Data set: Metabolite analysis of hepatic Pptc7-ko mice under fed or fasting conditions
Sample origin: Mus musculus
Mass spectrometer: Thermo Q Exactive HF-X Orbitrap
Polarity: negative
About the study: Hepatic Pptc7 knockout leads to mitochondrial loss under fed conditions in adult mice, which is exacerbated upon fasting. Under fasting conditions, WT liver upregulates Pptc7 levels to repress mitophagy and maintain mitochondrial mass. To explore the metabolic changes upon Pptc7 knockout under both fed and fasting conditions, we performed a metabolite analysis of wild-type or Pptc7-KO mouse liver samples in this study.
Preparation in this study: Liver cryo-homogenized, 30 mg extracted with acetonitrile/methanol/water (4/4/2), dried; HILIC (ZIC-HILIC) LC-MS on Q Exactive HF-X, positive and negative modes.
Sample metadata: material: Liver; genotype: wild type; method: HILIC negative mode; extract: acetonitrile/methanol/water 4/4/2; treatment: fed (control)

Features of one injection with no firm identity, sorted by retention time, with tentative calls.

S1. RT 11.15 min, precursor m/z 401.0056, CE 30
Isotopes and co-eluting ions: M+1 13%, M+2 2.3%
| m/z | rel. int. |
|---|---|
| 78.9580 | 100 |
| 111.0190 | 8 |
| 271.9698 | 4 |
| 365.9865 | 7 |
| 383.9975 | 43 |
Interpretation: Reads as inorganic or metal-containing ion. (p = 0.80)

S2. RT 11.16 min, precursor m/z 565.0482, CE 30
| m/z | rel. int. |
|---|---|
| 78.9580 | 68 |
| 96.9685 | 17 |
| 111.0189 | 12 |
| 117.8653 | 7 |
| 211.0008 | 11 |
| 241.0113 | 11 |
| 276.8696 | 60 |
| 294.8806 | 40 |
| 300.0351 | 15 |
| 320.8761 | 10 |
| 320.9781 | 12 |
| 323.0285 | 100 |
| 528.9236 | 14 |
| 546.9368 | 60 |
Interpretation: Tentatively Uridine diphosphate glucose, O=c1nc(O)ccn1C1OC(COP(=O)(O)OP(=O)(O)OC2OC(CO)C(O)C(O)C2O)C(O)C1O or a related isomer (C15H24N2O17P2, [M-H]-). Likely class: Pyrimidine nucleotides. (p = 0.60).
Annotated peaks: 78.9580 O3P- | 96.9685 H2O4P- | 111.0189 C4H3N2O2- | 211.0008 C5H8O7P- | 241.0113 C6H10O8P- | 300.0351 C11H10NO9- | 323.0285 C7H17O10P2-
Ranked candidates for C15H24N2O17P2 [M-H]-: Uridine diphosphate glucose, O=c1nc(O)ccn1C1OC(COP(=O)(O)OP(=O)(O)OC2OC(CO)C(O)C(O)C2O)C(O)C1O: 60% | O=c1ccn(C2OC(COP(=O)(O)OP(=O)(O)OC3OC(C(O)CO)C(O)C3O)C(O)C2O)c(=O)[nH]1: 11% | O=CC(O)C(O)C(O)C(CO)OP(=O)(OCC1OC(n2ccc(=O)[nH]c2=O)C(O)C1O)OP(=O)(O)O: 6% | O=c1ccn(C2OC(COP(=O)(O)OP(=O)(O)OCC3(O)OC(CO)C(O)C3O)C(O)C2O)c(=O)[nH]1: 5% | O=c1ccn(C2OC(COP(=O)(O)OP(=O)(O)OC3C(O)C(O)C(O)C(O)C3O)C(O)C2O)c(=O)[nH]1: 3% | other: 15%

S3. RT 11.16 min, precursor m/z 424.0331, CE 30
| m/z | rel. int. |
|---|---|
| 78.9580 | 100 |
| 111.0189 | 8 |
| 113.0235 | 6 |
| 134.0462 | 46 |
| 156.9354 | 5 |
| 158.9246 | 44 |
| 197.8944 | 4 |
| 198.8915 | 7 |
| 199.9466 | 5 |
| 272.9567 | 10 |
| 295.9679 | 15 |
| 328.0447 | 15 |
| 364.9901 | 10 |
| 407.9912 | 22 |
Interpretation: Ion formula probably C11H15N5O9PS-. This scan alone may not settle the call. (p = 0.71) The spectrum may be mixed.
Annotated peaks: 78.9580 O3P- | 111.0189 C4H3N2O2- | 113.0235 C5H5O3- | 134.0462 C5H4N5- | 156.9354 CH2O5PS-
Ranked candidates for C11H16N5O9PS [M-H]-: Nc1ncnc2c1ncn2C1OC(COP(=O)(O)CS(=O)(=O)O)C(O)C1O: 13% | other: 87%

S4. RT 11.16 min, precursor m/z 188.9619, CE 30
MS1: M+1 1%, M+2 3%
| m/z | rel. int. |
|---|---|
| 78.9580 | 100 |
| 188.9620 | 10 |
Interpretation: Ion formula probably C2H6O6PS-. (p = 0.69).
Annotated peaks: 78.9580 O3P- | 188.9620 precursor
Ranked candidates for C2H7O6PS [M-H]-: methoxysulfonylmethylphosphonic acid, COS(=O)(=O)CP(=O)(O)O: 18% | COP(=O)(O)CS(=O)(=O)O (in silico): 6% | other: 76%

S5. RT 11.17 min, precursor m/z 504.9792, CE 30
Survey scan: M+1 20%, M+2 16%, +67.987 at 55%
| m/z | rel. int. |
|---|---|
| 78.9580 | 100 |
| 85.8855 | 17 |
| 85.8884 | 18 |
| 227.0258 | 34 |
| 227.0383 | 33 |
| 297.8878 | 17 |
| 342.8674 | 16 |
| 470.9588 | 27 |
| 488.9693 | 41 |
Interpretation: Reads as inorganic or metal-containing ion. (p = 0.65)

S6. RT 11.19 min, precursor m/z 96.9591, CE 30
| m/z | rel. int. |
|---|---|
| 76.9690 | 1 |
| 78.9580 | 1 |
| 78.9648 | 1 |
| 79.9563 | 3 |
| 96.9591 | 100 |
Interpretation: Reads as inorganic or metal-containing ion. (p = 0.80)

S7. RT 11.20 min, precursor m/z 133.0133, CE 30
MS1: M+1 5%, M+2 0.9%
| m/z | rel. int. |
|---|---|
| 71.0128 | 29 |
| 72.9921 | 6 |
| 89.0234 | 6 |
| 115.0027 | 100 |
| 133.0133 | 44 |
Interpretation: Likely Malic acid, O=C(O)CC(O)C(=O)O or a close isomer (C4H6O5, [M-H]-). (p = 0.82).
Annotated peaks: 71.0128 C3H3O2- (CH2O3 lost) | 72.9921 C2HO3- (C2H4O2 lost) | 89.0234 C3H5O3- (CO2 lost) | 115.0027 C4H3O4- (H2O lost) | 133.0133 precursor
Ranked candidates for C4H6O5 [M-H]-: Malic acid, O=C(O)CC(O)C(=O)O: 36% | 2,3-dihydroxy-4-oxobutanoic acid, O=CC(O)C(O)C(=O)O: 9% | 2,4,4-trihydroxybut-3-enoic acid, O=C(O)C(O)C=C(O)O: 8% | 3,4,4-trihydroxybut-2-enoic acid, O=C(O)C=C(O)C(O)O: 4% | other: 43%

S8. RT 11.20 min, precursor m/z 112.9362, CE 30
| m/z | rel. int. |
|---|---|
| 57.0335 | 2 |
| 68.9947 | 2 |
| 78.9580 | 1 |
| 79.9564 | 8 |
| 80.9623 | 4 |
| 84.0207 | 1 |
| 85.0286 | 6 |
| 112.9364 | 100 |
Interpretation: Reads as inorganic or metal-containing ion. (p = 0.80)
